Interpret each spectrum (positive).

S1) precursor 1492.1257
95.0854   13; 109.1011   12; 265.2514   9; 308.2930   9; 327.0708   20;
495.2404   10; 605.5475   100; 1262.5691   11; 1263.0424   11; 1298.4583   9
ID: Low-mass fragments fit 109.1011 C8H13+, 95.0854 C7H11+. Eluted at 59.6 min.

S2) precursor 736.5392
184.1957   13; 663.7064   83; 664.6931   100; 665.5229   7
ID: Ion formula probably C51H71NNaO+. Some main peaks are unassigned, so the spectrum may be mixed. Eluted at 59.7 min.

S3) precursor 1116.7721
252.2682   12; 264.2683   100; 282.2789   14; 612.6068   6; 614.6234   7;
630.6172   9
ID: [M+H-H2O]+ of C60H111NO18; a weak lead is iGb3Cer d18:1/24:1, CCCCCCCCC=CCCCCCCCCCCCCCC(=O)NC(COC1OC(CO)C(OC2OC(CO)C(O)C(OC3OC(CO)C(O)C(O)C3O)C2O)C(O)C1O)C(O)C=CCCCCCCCCCCCCC or something close to it. Likely class: Sphingolipids. Eluted at 59.8 min.

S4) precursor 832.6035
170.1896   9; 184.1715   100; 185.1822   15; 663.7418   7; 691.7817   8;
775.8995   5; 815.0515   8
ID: Ion formula probably C45H87NO10P+. A better scan would help confirm this. Some main peaks are unassigned, so the spectrum may be mixed. Eluted at 59.8 min.

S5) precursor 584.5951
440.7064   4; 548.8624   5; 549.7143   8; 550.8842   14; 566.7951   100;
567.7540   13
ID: Ion formula probably C37H78NO3+. A better scan would help confirm this. Some main peaks are unassigned, so the spectrum may be mixed. Eluted at 59.9 min.

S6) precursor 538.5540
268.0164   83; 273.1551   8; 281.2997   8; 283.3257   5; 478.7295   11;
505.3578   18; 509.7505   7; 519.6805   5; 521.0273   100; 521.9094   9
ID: Ion formula probably C35H72NO2+. Some main peaks are unassigned, so the spectrum may be mixed. Eluted at 59.9 min.

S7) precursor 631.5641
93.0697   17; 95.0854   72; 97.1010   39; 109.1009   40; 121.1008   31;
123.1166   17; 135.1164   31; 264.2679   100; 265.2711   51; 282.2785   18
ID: Ion formula probably C41H75O4+. A better scan would help confirm this. Eluted at 59.9 min.

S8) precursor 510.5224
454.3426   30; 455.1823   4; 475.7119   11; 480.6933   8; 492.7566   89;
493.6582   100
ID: Composition C33H68NO2+; not identified further. A better scan would help confirm this. Some main peaks are unassigned, so the spectrum may be mixed. Eluted at 60.0 min.

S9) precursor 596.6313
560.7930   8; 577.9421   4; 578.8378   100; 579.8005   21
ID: Ion formula probably C39H82NO2+. Eluted at 60.2 min.

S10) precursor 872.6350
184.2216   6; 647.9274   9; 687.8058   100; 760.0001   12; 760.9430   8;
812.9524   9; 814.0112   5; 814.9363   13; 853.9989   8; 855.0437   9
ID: Ion formula probably C48H91NO10P+. A better scan would help confirm this. Some main peaks are unassigned, so the spectrum may be mixed. Eluted at 60.2 min.

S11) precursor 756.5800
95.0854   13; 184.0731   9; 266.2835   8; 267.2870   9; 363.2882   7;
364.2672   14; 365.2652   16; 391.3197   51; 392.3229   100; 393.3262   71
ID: Low-mass fragments fit 95.0854 C7H11+. Eluted at 60.3 min.

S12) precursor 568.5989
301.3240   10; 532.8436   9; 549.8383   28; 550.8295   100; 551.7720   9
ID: Ion formula probably C37H78NO2+. A better scan would help confirm this. Eluted at 60.3 min.

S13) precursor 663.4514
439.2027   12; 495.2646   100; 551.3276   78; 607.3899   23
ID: Likely Tris(2,4-di-tert-butylphenyl)phosphate, CC(C)(C)c1ccc(OP(=O)(Oc2ccc(C(C)(C)C)cc2C(C)(C)C)Oc2ccc(C(C)(C)C)cc2C(C)(C)C)c(C(C)(C)C)c1 (C42H63O4P, [M+H]+). Likely class: Organic phosphoric acids and derivatives. Eluted at 60.4 min.
Possible structures for C42H63O4P [M+H]+ (probability): Tris(2,4-di-tert-butylphenyl)phosphate, CC(C)(C)c1ccc(OP(=O)(Oc2ccc(C(C)(C)C)cc2C(C)(C)C)Oc2ccc(C(C)(C)C)cc2C(C)(C)C)c(C(C)(C)C)c1: 80% | tris(3,5-ditert-butylphenyl) phosphate, CC(C)(C)c1cc(OP(=O)(Oc2cc(C(C)(C)C)cc(C(C)(C)C)c2)Oc2cc(C(C)(C)C)cc(C(C)(C)C)c2)cc(C(C)(C)C)c1: 4% | something else: 16%

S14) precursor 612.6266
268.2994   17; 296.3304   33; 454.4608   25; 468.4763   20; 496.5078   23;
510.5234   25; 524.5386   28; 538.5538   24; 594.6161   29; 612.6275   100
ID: Tentative formulas, best first: C39H82NO3+ (100% of fragment height). Top candidate: [M+H]+ of C39H81NO3. Mass differences fit H2O to 594.6161. Eluted at 60.4 min.

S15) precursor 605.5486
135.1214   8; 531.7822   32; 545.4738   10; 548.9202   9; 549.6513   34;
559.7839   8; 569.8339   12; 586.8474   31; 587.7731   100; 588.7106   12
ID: Ion formula probably C39H73O4+. Eluted at 60.4 min.

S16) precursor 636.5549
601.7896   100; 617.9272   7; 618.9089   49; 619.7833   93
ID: Composition C39H74NO5+; not identified further. A better scan would help confirm this. Some main peaks are unassigned, so the spectrum may be mixed. Eluted at 60.5 min.

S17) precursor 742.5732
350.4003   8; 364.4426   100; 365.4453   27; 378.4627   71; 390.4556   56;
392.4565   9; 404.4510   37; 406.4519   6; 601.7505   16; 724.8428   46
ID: Ion formula probably C42H81NO7P+. Some main peaks are unassigned, so the spectrum may be mixed. Eluted at 60.5 min.

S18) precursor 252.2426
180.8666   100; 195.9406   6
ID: Composition C15H30N3+; not identified further. A better scan would help confirm this. Some main peaks are unassigned, so the spectrum may be mixed. Eluted at 60.5 min.

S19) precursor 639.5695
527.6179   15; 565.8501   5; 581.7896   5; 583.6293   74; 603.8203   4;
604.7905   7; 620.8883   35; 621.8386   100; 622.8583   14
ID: Likely inorganic or metal-containing ion. Eluted at 60.5 min.

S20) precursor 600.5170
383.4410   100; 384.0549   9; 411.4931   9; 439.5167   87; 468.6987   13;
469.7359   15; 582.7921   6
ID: Composition C35H70NO6+; not identified further. A better scan would help confirm this. Some main peaks are unassigned, so the spectrum may be mixed. Eluted at 60.6 min.

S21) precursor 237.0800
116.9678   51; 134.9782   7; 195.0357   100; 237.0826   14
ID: Likely calcium adduct ion: CaC8H21O3S+. Eluted at 60.6 min.

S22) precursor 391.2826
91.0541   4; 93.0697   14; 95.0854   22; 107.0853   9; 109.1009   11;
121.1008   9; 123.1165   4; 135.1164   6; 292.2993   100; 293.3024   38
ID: Ion formula probably C24H39O4+. A better scan would help confirm this. Some main peaks are unassigned, so the spectrum may be mixed. Eluted at 60.6 min.

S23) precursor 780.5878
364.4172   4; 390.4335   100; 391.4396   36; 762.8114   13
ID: Ion formula probably C45H83NO7P+. Some main peaks are unassigned, so the spectrum may be mixed. Eluted at 60.7 min.

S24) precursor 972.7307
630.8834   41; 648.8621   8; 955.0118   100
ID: Composition C54H102NO13+; not identified further. A better scan would help confirm this. Some main peaks are unassigned, so the spectrum may be mixed. Eluted at 60.8 min.

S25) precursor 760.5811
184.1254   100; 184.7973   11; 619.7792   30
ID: Ion formula probably C42H83NO8P+. Likely class: Glycerophospholipids. Eluted at 60.8 min.

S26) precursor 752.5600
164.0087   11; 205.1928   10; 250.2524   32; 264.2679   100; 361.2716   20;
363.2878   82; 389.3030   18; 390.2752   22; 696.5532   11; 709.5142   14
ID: Ion formula probably C43H79NO7P+. Eluted at 60.9 min.

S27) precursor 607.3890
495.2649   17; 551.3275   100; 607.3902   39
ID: Likely formula C38H55O4P ([M+H]+, ion C38H56O4P+). A better scan would help confirm this. Eluted at 60.9 min.
Possible structures for C38H55O4P [M+H]+ (probability): CC(C)(C)c1ccc(OP(=O)(Oc2ccc(C(C)(C)C)cc2C(C)(C)C)Oc2ccc(C(C)(C)C)cc2C(C)(C)C)cc1 (in silico): 11% | (2-tert-butylphenyl) bis(2,4-ditert-butylphenyl) phosphate, CC(C)(C)c1ccc(OP(=O)(Oc2ccccc2C(C)(C)C)Oc2ccc(C(C)(C)C)cc2C(C)(C)C)c(C(C)(C)C)c1: 5% | something else: 84%

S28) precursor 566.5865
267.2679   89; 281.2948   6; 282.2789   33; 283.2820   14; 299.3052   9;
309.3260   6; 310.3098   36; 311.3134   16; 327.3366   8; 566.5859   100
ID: Tentative formulas, best first: C37H76NO2+ (58% of fragment height). Top candidate: [M+H]+ of C37H75NO2. Eluted at 60.9 min.

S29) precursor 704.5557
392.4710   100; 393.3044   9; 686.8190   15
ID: Composition C39H79NO7P+; not identified further. A better scan would help confirm this. Eluted at 60.9 min.

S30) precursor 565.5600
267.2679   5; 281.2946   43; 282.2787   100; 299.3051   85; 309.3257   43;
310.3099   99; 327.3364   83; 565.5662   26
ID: [M+H]+ of C36H72N2O2; probably N-[2-(hexadecanoylamino)ethyl]octadecanamide, CCCCCCCCCCCCCCCCCC(=O)NCCNC(=O)CCCCCCCCCCCCCCC or a near isomer. Likely class: Fatty Acyls. Eluted at 60.9 min.
Possible structures for C36H72N2O2 [M+H]+ (probability): N-[2-(hexadecanoylamino)ethyl]octadecanamide, CCCCCCCCCCCCCCCCCC(=O)NCCNC(=O)CCCCCCCCCCCCCCC: 73% | something else: 27%

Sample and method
Organism or sample type: Homo sapiens
Mass spectrometer: LTQ Orbitrap Velos
Study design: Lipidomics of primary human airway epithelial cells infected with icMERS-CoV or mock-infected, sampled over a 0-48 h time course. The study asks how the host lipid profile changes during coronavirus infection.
This injection: method: lipidomics LC-MS/MS positive mode, HSS T3 column, LTQ Orbitrap Velos; material: primary human airway epithelial cells; time: 12 h; treatment: icMERS-CoV infection
Study: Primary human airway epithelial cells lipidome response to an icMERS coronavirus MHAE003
